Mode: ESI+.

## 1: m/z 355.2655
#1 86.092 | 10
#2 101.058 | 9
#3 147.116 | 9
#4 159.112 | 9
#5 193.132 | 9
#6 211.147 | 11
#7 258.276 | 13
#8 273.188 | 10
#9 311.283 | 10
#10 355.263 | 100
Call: The ion is C24H35O2+. A better scan would help confirm this. tR 565 s.

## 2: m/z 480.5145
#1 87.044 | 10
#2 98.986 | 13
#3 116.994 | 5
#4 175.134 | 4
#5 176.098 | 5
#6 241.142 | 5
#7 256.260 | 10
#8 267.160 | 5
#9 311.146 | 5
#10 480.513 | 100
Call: Tentative composition C32H66NO+. A better scan would help confirm this. tR 569 s.

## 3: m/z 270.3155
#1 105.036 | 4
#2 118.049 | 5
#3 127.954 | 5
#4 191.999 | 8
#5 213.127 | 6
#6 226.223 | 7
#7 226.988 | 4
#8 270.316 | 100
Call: Tentative composition C18H40N+. tR 570 s.

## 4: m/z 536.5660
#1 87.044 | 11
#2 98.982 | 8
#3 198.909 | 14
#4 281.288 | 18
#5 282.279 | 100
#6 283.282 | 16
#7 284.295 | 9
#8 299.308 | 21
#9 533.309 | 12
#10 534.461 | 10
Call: By mass alone: 87.044 C4H7O2+. No formula scored well. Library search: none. tR 570 s.

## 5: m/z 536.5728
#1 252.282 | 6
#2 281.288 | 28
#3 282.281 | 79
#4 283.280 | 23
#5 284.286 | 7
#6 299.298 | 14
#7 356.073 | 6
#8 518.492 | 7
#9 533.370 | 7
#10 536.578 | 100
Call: Tentative composition C36H74NO+. A better scan would help confirm this. tR 571 s.

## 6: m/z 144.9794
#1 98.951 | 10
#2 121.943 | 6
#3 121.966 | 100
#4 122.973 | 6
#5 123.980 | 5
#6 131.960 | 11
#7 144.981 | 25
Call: Reads as inorganic or metal-containing ion. tR 580 s.

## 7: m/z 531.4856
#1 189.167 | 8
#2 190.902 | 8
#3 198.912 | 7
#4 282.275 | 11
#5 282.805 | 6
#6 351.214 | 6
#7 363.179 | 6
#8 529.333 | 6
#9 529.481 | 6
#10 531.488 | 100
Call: Tentative composition C32H64N2NaO2+. Another ion of the same compound would help confirm this. tR 581 s.

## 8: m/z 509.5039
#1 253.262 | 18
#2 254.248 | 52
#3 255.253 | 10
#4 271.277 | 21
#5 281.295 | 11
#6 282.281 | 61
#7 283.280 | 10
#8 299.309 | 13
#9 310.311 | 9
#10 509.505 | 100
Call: Tentative composition C32H65N2O2+. A better scan would help confirm this. tR 581 s.

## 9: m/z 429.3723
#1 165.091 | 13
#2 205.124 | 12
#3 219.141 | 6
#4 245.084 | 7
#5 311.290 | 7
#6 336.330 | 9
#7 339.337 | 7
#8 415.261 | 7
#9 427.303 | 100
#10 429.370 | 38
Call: The ion is C29H49O2+. A better scan would help confirm this. Much of the strong signal is not assigned to this ion. tR 582 s.

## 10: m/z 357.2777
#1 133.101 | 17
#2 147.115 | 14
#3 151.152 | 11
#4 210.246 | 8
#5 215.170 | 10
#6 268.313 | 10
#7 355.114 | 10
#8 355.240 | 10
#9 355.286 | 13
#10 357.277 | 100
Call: Tentative composition C24H37O2+. tR 583 s.

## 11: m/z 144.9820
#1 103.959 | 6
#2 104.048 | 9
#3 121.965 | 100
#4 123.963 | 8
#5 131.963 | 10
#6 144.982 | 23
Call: Reads as inorganic or metal-containing ion. tR 585 s.

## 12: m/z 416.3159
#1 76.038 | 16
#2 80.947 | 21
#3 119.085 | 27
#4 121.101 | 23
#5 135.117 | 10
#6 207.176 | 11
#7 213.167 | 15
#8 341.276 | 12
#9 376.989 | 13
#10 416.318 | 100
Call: By mass alone: 135.117 C10H15+, 121.101 C9H13+, 119.085 C9H11+, 76.038 C2H6NO2+. No formula scored well. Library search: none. tR 587 s.

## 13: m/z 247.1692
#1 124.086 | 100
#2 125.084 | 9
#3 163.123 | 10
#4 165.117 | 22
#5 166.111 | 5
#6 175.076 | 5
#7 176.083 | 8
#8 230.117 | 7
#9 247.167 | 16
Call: Tentative composition C16H23O2+. A better scan would help confirm this. Much of the strong signal is not assigned to this ion. tR 590 s.

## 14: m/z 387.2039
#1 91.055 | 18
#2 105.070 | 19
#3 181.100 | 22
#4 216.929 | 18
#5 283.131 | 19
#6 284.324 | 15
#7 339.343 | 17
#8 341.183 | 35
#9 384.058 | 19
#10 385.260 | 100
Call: By mass alone: 105.070 C8H9+, 91.055 C7H7+. Possible markers: 91.055 (benzyl or tropylium). No formula scored well. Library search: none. tR 597 s.

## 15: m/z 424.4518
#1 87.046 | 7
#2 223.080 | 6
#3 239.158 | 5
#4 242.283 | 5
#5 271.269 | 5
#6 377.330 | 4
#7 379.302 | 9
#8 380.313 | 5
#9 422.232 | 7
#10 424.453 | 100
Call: Tentative composition C28H58NO+. A better scan would help confirm this. tR 599 s.

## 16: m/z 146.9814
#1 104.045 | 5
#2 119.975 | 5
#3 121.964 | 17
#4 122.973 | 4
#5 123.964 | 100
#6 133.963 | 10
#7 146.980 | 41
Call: Reads as inorganic or metal-containing ion. tR 599 s.

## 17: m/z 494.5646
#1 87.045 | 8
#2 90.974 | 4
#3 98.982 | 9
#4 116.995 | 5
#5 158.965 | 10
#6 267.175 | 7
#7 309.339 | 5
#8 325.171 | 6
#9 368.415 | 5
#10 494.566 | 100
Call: Tentative composition C34H72N+. tR 605 s.

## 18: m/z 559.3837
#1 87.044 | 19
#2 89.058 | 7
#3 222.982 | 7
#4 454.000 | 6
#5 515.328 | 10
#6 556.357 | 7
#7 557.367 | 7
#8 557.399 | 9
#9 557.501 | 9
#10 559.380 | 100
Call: By mass alone: 87.044 C4H7O2+. No formula scored well. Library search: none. tR 605 s.

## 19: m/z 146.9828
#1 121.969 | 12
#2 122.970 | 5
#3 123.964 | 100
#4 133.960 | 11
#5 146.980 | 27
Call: Reads as inorganic or metal-containing ion. tR 614 s.

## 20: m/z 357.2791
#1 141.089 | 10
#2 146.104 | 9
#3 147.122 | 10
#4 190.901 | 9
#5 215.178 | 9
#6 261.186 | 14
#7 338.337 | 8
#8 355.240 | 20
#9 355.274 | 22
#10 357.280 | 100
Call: The ion is C24H37O2+. A better scan would help confirm this. tR 615 s.

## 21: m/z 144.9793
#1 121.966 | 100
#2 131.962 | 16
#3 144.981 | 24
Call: Reads as inorganic or metal-containing ion. tR 615 s.

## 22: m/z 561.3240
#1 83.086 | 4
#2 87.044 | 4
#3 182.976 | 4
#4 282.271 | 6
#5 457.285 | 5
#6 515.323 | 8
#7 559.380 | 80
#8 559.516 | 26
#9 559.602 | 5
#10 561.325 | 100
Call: By mass alone: 87.044 C4H7O2+, 83.086 C6H11+. No formula scored well. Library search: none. tR 615 s.

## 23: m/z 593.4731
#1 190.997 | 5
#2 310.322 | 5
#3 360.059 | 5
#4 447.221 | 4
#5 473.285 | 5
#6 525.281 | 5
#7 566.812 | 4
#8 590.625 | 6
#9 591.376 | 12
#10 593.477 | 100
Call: Tentative composition C36H65O6+. A better scan would help confirm this. tR 616 s.

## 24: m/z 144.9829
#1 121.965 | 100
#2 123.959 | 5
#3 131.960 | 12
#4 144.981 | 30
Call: Tentative composition C5H2N2NaS+. A better scan would help confirm this. Much of the strong signal is not assigned to this ion. tR 621 s.

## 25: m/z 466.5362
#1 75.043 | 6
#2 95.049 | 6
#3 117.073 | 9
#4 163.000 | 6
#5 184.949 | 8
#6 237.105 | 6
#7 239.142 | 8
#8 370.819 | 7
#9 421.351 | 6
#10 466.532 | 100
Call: Tentative composition C32H68N+. A better scan would help confirm this. tR 624 s.

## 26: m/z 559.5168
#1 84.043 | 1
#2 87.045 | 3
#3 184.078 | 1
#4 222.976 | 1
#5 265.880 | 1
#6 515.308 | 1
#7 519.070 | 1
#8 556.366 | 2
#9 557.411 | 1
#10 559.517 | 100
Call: Tentative composition C34H68N2NaO2+. Another ion of the same compound would help confirm this. tR 626 s.

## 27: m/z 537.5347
#1 281.296 | 16 C18H37N2+
#2 282.280 | 100 C18H36NO+
#3 283.281 | 15
#4 284.284 | 4
#5 299.301 | 11
#6 537.534 | 46 C34H69N2O2+ precursor
Call: [M+H]+ of C34H68N2O2; a weak lead is N-[2-(hexadecanoylamino)ethyl]hexadecanamide, CCCCCCCCCCCCCCCC(=O)NCCNC(=O)CCCCCCCCCCCCCCC or something close to it. Likely class: Fatty Acyls. A better scan would help confirm this. tR 626 s.
Ranked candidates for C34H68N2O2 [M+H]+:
N-[2-(hexadecanoylamino)ethyl]hexadecanamide, CCCCCCCCCCCCCCCC(=O)NCCNC(=O)CCCCCCCCCCCCCCC: 0.53
none of these: 0.47

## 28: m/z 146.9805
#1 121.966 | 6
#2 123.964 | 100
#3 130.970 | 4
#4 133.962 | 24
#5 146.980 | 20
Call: Reads as inorganic or metal-containing ion. tR 628 s.

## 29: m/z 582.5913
#1 87.043 | 12
#2 255.259 | 8
#3 281.295 | 44 C18H37N2+
#4 282.277 | 99 C18H36NO+
#5 283.280 | 23
#6 299.303 | 29
#7 515.021 | 8
#8 537.535 | 100 C34H69N2O2+ (loss of C2H7N)
#9 538.542 | 34
#10 579.353 | 10
Call: [M+NH4]+ of C36H72N2O2; probably N-[2-(hexadecanoylamino)ethyl]octadecanamide, CCCCCCCCCCCCCCCCCC(=O)NCCNC(=O)CCCCCCCCCCCCCCC or a near isomer. tR 628 s.
Ranked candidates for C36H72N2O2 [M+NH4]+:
N-[2-(hexadecanoylamino)ethyl]octadecanamide, CCCCCCCCCCCCCCCCCC(=O)NCCNC(=O)CCCCCCCCCCCCCCC: 0.70
none of these: 0.30

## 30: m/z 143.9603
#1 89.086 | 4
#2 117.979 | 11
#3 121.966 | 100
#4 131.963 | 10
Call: Reads as inorganic or metal-containing ion. A better scan would help confirm this. tR 628 s.

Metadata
Species: Homo sapiens
MS platform: maXis
Study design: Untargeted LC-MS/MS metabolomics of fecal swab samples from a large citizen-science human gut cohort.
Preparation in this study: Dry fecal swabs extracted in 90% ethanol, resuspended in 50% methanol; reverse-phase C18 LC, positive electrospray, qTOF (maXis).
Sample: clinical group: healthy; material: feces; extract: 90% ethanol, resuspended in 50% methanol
Project: AmericanGut3K dataset
